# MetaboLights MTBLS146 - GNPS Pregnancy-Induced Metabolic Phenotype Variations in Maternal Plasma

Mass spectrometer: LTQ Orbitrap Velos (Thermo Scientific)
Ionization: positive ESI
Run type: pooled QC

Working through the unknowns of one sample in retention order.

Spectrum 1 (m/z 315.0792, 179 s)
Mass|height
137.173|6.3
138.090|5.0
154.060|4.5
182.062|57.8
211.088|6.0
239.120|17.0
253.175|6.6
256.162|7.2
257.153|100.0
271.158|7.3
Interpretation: Tentative composition C10H16N2NaO8+. This scan alone may not settle the call. Much of the strong signal is not assigned to this ion.

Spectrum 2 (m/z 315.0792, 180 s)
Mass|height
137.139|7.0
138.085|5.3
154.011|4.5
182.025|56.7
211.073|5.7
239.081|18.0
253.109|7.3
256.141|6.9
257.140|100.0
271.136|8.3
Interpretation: Tentative composition C10H16N2NaO8+. This scan alone may not settle the call. Much of the strong signal is not assigned to this ion.

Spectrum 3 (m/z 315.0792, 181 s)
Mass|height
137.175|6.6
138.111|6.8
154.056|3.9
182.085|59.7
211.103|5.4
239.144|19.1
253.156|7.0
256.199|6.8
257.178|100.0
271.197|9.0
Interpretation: Tentative composition C10H16N2NaO8+. This scan alone may not settle the call. Much of the strong signal is not assigned to this ion.

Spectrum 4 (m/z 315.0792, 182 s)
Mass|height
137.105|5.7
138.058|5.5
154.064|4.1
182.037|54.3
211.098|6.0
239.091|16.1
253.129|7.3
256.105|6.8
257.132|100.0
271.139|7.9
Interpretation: Tentative composition C10H16N2NaO8+. Much of the strong signal is not assigned to this ion.

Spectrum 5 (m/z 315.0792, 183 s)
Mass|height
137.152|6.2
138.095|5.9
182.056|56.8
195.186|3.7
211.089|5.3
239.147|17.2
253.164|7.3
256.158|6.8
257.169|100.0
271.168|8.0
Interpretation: Tentative composition C10H16N2NaO8+. This scan alone may not settle the call. Much of the strong signal is not assigned to this ion.

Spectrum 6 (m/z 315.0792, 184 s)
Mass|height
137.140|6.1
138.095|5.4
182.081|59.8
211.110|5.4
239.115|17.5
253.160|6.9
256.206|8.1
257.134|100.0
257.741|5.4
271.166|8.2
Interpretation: Tentative composition C10H16N2NaO8+. This scan alone may not settle the call. Much of the strong signal is not assigned to this ion.

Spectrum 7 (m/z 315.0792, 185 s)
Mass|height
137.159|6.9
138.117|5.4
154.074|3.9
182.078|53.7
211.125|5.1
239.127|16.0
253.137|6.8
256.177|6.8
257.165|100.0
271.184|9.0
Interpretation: Tentative composition C10H16N2NaO8+. This scan alone may not settle the call. Much of the strong signal is not assigned to this ion.

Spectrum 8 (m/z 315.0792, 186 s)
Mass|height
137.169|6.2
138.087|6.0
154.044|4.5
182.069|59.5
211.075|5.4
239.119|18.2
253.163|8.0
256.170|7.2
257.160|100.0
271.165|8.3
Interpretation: Tentative composition C10H16N2NaO8+. This scan alone may not settle the call. Much of the strong signal is not assigned to this ion.

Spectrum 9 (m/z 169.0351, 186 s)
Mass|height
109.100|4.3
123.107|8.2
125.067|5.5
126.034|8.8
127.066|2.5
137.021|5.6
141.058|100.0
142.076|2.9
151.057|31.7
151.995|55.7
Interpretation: Tentative composition C5H5N4O3+. This scan alone may not settle the call. Much of the strong signal is not assigned to this ion.

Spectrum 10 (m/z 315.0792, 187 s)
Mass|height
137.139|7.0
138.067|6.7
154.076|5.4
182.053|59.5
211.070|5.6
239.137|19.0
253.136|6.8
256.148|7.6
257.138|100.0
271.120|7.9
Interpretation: Composition C10H16N2NaO8+; not identified further. This scan alone may not settle the call. Much of the strong signal is not assigned to this ion.

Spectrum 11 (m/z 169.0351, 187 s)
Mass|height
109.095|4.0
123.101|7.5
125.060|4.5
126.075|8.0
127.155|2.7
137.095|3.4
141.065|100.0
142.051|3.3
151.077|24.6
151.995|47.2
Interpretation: Composition C5H5N4O3+; not identified further. This scan alone may not settle the call. Much of the strong signal is not assigned to this ion.

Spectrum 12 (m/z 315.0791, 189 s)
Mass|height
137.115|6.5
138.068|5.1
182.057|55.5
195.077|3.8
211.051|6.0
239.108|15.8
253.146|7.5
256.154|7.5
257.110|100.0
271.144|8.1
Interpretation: Tentative composition C10H16N2NaO8+. This scan alone may not settle the call. Much of the strong signal is not assigned to this ion.

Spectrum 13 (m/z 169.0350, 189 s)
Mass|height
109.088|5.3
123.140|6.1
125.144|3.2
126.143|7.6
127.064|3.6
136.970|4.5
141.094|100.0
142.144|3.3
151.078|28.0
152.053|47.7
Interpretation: Composition C5H5N4O3+; not identified further. This scan alone may not settle the call. Much of the strong signal is not assigned to this ion.

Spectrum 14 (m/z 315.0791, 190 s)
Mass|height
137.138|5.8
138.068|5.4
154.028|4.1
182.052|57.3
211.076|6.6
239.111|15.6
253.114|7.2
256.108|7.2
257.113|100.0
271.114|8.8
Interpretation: Composition C10H16N2NaO8+; not identified further. This scan alone may not settle the call. Much of the strong signal is not assigned to this ion.

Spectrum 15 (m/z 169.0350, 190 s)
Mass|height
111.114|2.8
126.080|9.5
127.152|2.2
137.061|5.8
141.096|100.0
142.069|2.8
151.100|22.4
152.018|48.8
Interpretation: Composition C5H5N4O3+; not identified further. This scan alone may not settle the call. Much of the strong signal is not assigned to this ion.

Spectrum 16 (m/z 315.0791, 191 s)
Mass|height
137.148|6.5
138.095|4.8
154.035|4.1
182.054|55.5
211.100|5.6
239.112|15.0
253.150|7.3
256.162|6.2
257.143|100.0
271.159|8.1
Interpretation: Tentative composition C10H16N2NaO8+. This scan alone may not settle the call. Much of the strong signal is not assigned to this ion.

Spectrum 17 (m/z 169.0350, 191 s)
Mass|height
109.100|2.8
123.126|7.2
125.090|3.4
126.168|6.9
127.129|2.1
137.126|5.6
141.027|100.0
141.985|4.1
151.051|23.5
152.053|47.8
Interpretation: Tentative composition C5H5N4O3+. This scan alone may not settle the call. Much of the strong signal is not assigned to this ion.

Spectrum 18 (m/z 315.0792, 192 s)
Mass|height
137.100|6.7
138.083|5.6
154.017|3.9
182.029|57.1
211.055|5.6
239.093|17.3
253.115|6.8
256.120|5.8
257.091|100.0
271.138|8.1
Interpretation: Tentative composition C10H16N2NaO8+. This scan alone may not settle the call. Much of the strong signal is not assigned to this ion.

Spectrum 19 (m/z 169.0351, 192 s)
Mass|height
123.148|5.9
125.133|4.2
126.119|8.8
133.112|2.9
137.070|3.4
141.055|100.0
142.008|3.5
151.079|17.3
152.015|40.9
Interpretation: Composition C5H5N4O3+; not identified further. This scan alone may not settle the call. Much of the strong signal is not assigned to this ion.

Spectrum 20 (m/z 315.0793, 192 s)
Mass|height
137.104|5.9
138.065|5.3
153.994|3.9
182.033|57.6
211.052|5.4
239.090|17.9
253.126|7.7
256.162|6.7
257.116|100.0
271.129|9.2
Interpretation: Tentative composition C10H16N2NaO8+. This scan alone may not settle the call. Much of the strong signal is not assigned to this ion.

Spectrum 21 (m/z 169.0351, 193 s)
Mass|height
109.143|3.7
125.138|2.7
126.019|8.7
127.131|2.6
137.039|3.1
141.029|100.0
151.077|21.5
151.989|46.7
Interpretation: Composition C5H5N4O3+; not identified further. This scan alone may not settle the call.

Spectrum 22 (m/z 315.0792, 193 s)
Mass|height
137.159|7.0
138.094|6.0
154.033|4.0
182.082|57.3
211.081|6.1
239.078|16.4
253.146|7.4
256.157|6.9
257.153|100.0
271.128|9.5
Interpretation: Tentative composition C10H16N2NaO8+. This scan alone may not settle the call. Much of the strong signal is not assigned to this ion.

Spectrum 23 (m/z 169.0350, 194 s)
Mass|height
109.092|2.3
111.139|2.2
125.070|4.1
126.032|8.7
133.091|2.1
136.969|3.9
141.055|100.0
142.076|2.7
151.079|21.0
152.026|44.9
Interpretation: Composition C5H5N4O3+; not identified further. This scan alone may not settle the call. Much of the strong signal is not assigned to this ion.

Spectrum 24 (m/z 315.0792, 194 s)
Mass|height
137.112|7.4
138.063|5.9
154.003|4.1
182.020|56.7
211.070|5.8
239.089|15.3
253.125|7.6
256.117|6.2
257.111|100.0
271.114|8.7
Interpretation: Composition C10H16N2NaO8+; not identified further. This scan alone may not settle the call. Much of the strong signal is not assigned to this ion.

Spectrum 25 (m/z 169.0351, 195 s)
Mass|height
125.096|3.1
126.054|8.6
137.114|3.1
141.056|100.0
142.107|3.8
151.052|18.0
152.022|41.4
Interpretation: Tentative composition C5H5N4O3+. This scan alone may not settle the call. Much of the strong signal is not assigned to this ion.

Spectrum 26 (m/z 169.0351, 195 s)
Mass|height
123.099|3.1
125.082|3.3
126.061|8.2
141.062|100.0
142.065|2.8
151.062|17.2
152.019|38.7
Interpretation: Tentative composition C5H5N4O3+. This scan alone may not settle the call. Much of the strong signal is not assigned to this ion.

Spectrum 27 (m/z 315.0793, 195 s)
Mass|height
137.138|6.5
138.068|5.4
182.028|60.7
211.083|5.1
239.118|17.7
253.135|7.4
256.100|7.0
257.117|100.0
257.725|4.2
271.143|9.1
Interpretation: Tentative composition C10H16N2NaO8+. This scan alone may not settle the call. Much of the strong signal is not assigned to this ion.

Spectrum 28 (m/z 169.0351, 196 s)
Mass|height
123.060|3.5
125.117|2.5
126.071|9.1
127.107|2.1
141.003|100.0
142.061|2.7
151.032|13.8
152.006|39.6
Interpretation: Likely Uric acid, O=c1[nH]c(=O)c2[nH]c(O)nc2[nH]1 or a close isomer (C5H4N4O3, [M+H]+). This scan alone may not settle the call. (p = 0.74).
Candidates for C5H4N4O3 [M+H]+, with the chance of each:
Uric acid, O=c1[nH]c(=O)c2[nH]c(O)nc2[nH]1: 0.16
other: 0.84

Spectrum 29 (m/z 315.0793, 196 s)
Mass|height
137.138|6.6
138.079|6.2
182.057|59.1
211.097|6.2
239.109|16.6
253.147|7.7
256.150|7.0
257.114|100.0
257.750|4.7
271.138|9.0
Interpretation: Composition C10H16N2NaO8+; not identified further. This scan alone may not settle the call. Much of the strong signal is not assigned to this ion.

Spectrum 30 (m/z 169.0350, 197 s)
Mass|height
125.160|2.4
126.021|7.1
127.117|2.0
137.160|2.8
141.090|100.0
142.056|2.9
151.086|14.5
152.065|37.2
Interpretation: Composition C5H5N4O3+; not identified further. This scan alone may not settle the call. Much of the strong signal is not assigned to this ion.

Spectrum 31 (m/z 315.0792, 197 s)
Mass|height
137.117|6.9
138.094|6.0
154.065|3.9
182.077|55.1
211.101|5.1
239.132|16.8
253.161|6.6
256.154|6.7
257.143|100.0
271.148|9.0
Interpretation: Tentative composition C10H16N2NaO8+. This scan alone may not settle the call. Much of the strong signal is not assigned to this ion.

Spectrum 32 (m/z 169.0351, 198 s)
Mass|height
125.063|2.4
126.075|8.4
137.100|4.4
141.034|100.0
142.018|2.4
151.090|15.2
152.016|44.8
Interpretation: Tentative composition C5H5N4O3+. This scan alone may not settle the call. Much of the strong signal is not assigned to this ion.

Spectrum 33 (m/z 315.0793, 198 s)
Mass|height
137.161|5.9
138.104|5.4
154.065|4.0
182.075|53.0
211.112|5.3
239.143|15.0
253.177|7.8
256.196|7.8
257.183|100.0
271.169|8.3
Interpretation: Tentative composition C10H16N2NaO8+. This scan alone may not settle the call. Much of the strong signal is not assigned to this ion.

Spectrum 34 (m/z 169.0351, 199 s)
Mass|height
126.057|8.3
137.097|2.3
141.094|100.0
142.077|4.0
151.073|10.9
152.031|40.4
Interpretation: Composition C5H5N4O3+; not identified further. This scan alone may not settle the call. Much of the strong signal is not assigned to this ion.
